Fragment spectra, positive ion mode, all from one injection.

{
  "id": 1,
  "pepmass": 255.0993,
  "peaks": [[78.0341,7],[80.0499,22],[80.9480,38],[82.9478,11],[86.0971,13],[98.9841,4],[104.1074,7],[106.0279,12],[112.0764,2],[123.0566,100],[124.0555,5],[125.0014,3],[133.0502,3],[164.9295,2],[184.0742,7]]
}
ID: Composition C11H15N2O5+; not identified further. It comes off at 26 s.

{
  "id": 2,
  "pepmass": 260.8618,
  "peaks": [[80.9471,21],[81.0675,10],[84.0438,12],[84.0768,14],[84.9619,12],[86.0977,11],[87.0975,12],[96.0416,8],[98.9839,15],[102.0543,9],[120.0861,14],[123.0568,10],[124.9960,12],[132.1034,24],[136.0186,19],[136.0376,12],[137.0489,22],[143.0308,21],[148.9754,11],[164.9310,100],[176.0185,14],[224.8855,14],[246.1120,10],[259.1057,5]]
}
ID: Mass differences fit HCl to 224.8855. Formula: undetermined. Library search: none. It comes off at 40 s.

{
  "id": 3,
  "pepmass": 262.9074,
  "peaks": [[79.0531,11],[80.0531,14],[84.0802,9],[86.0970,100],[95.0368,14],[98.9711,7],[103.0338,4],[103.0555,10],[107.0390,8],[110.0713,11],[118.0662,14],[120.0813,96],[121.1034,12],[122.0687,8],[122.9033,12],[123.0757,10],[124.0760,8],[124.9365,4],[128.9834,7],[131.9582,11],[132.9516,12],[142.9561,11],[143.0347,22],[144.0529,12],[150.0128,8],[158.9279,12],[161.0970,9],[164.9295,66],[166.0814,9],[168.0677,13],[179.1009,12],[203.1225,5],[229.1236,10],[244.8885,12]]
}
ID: Mass differences fit H3PO4 to 164.9295. Formula: undetermined. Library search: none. It comes off at 46 s.

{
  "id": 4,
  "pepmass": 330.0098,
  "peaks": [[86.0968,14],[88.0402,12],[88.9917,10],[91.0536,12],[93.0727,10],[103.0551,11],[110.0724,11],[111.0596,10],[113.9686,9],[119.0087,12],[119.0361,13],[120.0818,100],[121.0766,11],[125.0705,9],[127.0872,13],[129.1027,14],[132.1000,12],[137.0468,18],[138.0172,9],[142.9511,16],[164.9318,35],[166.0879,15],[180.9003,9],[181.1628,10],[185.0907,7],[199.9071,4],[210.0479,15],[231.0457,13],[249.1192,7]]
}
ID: Small ions: 129.1027 C6H13N2O+, 127.0872 C6H11N2O+, 120.0818 C8H10N+, 103.0551 C8H7+, 91.0536 C7H7+, 88.0402 C3H6NO2+, 86.0968 C5H12N+. Commonly read as 120.0818 (phenylalanine immonium), though other structures fit. Formula: undetermined. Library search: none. It comes off at 48 s.

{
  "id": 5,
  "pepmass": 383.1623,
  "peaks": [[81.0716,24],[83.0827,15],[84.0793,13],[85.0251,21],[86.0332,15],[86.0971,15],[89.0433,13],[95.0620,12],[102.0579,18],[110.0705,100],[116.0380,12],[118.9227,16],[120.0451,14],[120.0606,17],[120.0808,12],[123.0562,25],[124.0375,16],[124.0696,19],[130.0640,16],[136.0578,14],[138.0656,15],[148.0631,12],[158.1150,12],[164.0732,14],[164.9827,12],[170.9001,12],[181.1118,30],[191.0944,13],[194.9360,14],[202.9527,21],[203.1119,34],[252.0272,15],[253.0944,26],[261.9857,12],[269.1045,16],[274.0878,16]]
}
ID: Small ions: 138.0656 C6H8N3O+, 120.0808 C8H10N+, 86.0971 C5H12N+. Commonly read as 86.0971 (leucine or isoleucine immonium), though other structures fit. Formula: undetermined. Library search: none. It comes off at 69 s.

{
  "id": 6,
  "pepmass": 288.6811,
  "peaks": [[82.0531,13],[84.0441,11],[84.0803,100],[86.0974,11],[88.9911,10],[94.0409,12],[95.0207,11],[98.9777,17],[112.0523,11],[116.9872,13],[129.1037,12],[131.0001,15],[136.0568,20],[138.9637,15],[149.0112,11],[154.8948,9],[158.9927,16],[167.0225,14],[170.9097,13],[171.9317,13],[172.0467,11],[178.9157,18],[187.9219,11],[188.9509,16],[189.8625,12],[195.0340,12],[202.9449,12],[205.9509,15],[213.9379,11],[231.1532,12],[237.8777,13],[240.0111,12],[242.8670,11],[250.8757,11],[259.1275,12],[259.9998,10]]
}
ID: Small ions: 86.0974 C5H12N+, 84.0803 C5H10N+, 84.0441 C4H6NO+. Commonly read as 84.0803 (lysine or pipecolate immonium), though other structures fit. Formula: undetermined. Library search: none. It comes off at 79 s.

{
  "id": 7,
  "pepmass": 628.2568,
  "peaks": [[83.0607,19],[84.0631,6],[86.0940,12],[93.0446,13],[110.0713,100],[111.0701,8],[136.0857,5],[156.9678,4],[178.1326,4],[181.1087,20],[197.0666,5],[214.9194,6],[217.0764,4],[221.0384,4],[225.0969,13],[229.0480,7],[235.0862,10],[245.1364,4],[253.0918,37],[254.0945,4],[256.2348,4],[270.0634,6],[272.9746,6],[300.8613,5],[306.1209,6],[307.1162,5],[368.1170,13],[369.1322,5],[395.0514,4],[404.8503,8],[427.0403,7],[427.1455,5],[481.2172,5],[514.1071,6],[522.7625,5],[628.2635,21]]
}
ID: Small ions: 93.0446 C5H5N2+, 83.0607 C4H7N2+. Formula: undetermined. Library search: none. It comes off at 96 s.

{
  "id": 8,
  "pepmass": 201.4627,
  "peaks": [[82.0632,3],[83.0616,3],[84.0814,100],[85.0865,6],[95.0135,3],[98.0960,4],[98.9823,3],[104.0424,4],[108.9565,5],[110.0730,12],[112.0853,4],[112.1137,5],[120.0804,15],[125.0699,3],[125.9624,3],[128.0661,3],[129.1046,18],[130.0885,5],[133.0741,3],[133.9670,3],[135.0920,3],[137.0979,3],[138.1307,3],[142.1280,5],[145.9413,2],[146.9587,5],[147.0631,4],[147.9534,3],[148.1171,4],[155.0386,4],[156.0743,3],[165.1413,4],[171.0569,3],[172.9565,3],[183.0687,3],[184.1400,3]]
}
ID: Formula: undetermined. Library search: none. It comes off at 138 s.

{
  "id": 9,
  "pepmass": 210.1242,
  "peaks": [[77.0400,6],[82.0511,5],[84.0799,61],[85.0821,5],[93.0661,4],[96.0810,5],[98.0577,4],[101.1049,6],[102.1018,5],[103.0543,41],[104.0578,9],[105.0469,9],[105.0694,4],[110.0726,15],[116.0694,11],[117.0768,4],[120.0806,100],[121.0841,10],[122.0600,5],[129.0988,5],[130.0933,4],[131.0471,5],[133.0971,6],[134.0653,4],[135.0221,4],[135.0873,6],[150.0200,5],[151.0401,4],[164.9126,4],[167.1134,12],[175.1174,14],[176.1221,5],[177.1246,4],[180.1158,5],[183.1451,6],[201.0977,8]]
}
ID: Small ions: 120.0806 C8H10N+, 116.0694 C5H10NO2+, 103.0543 C8H7+, 96.0810 C6H10N+, 84.0799 C5H10N+. Commonly read as 120.0806 (phenylalanine immonium), 84.0799 (lysine or pipecolate immonium), though other structures fit. Candidate ion formulas, none certain: C10H16N3O2+ (score 0.15, explains 65%). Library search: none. It comes off at 138 s.

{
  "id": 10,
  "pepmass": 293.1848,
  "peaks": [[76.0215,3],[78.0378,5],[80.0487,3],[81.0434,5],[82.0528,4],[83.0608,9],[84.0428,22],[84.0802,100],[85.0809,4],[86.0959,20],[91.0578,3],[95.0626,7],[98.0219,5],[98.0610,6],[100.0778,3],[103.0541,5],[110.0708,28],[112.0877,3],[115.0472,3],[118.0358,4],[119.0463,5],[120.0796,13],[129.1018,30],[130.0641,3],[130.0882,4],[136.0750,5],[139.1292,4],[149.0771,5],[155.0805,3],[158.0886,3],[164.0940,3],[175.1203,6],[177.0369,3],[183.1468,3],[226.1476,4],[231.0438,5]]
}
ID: Likely formula C16H24N2O3 ([M+H]+, ion C16H25N2O3+). A better scan would help confirm this. It comes off at 143 s.
Fragment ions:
83.0608 = C4H7N2+
84.0802 = C5H10N+
86.0959 = C5H12N+
98.0610 = C5H8NO+
103.0541 = C8H7+
120.0796 = C8H10N+
129.1018 = C6H13N2O+
136.0750 = C8H10NO+

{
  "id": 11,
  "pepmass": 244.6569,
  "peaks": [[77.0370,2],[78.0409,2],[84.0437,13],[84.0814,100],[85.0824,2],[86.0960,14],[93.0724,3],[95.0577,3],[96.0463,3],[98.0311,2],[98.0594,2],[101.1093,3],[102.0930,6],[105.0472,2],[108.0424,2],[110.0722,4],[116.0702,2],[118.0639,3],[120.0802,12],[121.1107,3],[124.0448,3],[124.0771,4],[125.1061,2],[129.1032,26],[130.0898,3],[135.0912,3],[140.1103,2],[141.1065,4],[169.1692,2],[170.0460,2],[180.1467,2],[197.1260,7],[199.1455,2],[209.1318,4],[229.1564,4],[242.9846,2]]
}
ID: Formula: undetermined. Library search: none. It comes off at 143 s.

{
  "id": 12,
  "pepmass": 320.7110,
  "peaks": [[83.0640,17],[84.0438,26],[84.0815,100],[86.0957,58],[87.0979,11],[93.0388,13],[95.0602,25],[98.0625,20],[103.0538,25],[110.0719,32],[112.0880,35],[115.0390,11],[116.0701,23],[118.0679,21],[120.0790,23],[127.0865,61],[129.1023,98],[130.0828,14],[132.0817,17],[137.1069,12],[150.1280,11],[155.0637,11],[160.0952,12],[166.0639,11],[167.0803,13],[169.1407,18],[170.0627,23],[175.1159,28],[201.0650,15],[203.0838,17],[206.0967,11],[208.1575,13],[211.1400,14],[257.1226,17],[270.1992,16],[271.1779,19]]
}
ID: Small ions: 116.0701 C5H10NO2+, 115.0390 C5H7O3+, 103.0538 C8H7+, 95.0602 C5H7N2+, 86.0957 C5H12N+, 84.0815 C5H10N+, 84.0438 C4H6NO+. Commonly read as 86.0957 (leucine or isoleucine immonium), 84.0815 (lysine or pipecolate immonium), 84.0438 (glutamate or glutamine fragment), though other structures fit. Formula: undetermined. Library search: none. It comes off at 147 s.

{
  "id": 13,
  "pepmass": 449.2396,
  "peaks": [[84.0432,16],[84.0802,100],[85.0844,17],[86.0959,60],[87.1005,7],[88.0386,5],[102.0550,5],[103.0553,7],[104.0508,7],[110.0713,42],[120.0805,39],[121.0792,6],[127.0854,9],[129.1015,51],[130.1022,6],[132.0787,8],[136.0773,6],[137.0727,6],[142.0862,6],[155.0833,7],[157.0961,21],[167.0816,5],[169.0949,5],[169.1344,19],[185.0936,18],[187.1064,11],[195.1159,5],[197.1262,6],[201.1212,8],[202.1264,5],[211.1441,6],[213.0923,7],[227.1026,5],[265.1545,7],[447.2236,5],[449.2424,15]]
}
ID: Small ions: 169.1344 C9H17N2O+, 120.0805 C8H10N+, 103.0553 C8H7+, 88.0386 C3H6NO2+, 86.0959 C5H12N+, 84.0802 C5H10N+. Commonly read as 120.0805 (phenylalanine immonium), 86.0959 (leucine or isoleucine immonium), 84.0802 (lysine or pipecolate immonium), though other structures fit. Formula: undetermined. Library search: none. It comes off at 148 s.

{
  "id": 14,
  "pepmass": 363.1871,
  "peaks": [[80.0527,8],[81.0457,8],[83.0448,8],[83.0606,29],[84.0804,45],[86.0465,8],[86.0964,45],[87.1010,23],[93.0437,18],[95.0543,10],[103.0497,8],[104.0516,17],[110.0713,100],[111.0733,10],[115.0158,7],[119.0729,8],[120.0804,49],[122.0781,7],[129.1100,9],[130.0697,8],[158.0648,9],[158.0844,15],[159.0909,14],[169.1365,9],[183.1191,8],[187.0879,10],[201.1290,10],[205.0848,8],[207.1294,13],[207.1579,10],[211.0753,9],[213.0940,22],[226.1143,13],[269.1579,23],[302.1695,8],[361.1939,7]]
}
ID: Small ions: 120.0804 C8H10N+, 103.0497 C3H7N2O2+, 86.0964 C5H12N+, 84.0804 C5H10N+, 83.0606 C4H7N2+, 81.0457 C4H5N2+. Commonly read as 120.0804 (phenylalanine immonium), 86.0964 (leucine or isoleucine immonium), 84.0804 (lysine or pipecolate immonium), though other structures fit. Formula: undetermined. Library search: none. It comes off at 150 s.

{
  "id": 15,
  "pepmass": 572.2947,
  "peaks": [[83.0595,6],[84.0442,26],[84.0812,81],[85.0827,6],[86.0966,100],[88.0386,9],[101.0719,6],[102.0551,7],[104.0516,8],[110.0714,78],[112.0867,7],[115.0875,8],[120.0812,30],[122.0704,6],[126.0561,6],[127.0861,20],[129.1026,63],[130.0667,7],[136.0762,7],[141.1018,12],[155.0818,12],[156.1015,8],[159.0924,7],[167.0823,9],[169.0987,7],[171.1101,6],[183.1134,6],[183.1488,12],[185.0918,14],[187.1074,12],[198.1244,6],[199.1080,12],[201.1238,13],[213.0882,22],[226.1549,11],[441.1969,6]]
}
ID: Small ions: 136.0762 C8H10NO+, 129.1026 C6H13N2O+, 120.0812 C8H10N+, 115.0875 C5H11N2O+, 102.0551 C4H8NO2+, 101.0719 C4H9N2O+, 88.0386 C3H6NO2+, 86.0966 C5H12N+, 84.0812 C5H10N+, 84.0442 C4H6NO+. Commonly read as 120.0812 (phenylalanine immonium), 86.0966 (leucine or isoleucine immonium), 84.0812 (lysine or pipecolate immonium), though other structures fit. Formula: undetermined. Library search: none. It comes off at 151 s.

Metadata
Sample origin: Mus musculus
Mass spectrometer: maXis
Project: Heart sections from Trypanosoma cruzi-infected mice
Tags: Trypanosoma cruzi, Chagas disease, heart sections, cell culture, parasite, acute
